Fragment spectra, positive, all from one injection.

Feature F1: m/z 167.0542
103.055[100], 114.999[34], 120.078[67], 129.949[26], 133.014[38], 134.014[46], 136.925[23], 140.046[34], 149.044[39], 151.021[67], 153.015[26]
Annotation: Ion formula probably C5H11O6+. The call may need more than this one scan. Much of the strong signal is not assigned to this ion. Elutes at 127 s.

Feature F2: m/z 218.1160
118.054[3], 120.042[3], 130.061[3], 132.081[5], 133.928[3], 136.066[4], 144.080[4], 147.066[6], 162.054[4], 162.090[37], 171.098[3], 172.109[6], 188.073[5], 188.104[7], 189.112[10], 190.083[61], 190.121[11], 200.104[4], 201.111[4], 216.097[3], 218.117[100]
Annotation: Ion formula probably C13H16NO2+. The call may need more than this one scan. Elutes at 477 s.

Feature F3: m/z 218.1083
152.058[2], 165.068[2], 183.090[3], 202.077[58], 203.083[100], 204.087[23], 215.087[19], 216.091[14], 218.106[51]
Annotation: Likely metal adduct ion. (p = 0.51). Elutes at 342 s.

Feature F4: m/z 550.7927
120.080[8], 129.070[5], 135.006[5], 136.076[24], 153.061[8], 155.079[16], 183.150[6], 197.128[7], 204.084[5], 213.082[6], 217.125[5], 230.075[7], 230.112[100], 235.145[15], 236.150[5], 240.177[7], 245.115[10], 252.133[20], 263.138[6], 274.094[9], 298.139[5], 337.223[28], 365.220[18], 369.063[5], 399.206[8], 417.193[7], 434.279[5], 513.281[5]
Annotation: Low-mass fragments fit 129.070 C10H9+, 120.080 C8H10N+. No formula scored well. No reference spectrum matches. Elutes at 294 s.

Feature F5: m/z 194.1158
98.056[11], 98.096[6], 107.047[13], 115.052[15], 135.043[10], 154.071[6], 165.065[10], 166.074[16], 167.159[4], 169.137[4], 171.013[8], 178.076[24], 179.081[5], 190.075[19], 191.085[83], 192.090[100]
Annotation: Neutral losses: C3H9N to 135.043. Low-mass fragments fit 98.096 C6H12N+. No formula scored well. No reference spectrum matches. Elutes at 340 s.

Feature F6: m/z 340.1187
182.057[10] [C9H10O4+•], 185.106[9], 186.055[12] [C11H8NO2+], 208.033[7], 210.028[6], 210.052[23] [C10H10O5+•], 211.056[11], 225.027[5], 228.029[6], 240.103[6], 254.044[16] [C14H8NO4+ (loss of C5H10O)], 255.052[6], 282.028[8], 282.076[100] [C16H12NO4+ (loss of C3H6O)], 283.048[6], 283.080[22], 284.066[6], 305.147[6]
Annotation: Ion formula probably C19H18NO5+. (p = 0.73). Elutes at 270 s.

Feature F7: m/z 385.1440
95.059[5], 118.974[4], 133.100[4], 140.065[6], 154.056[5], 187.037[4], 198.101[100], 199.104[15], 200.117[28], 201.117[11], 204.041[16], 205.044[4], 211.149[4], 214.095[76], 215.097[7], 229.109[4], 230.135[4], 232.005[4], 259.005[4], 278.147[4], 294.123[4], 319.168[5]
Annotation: C18H21N6O2S+; most likely C18H20N6O2S as [M+H]+. No structure assigned. Elutes at 421 s.

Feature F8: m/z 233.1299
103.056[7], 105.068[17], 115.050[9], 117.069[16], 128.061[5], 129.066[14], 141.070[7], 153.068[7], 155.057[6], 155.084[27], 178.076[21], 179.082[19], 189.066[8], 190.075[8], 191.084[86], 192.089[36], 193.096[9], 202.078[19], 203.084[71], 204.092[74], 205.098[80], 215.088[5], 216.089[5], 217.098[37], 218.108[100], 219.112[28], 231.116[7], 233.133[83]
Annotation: Neutral losses: C2H4 to 205.098, C3H6 to 191.084, C6H6 to 155.084. Low-mass fragments fit 141.070 C11H9+, 115.050 C4H7N2O2+. No formula scored well. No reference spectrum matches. Elutes at 339 s.

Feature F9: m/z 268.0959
182.095[1], 183.096[1], 184.074[1], 184.110[46], 185.114[5], 186.118[1], 196.109[3], 212.105[61] [C14H14NO+ (loss of C2O2)], 213.108[6], 214.123[1], 240.103[2], 268.096[100] [precursor]
Annotation: Ion formula probably C16H14NO3+. Possibly formed in the source. (p = 0.77). Elutes at 443 s.

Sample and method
MS platform: maXis
Sample: method: C18 reversed phase, ESI positive, maXis Q-TOF; run type: standard
Project: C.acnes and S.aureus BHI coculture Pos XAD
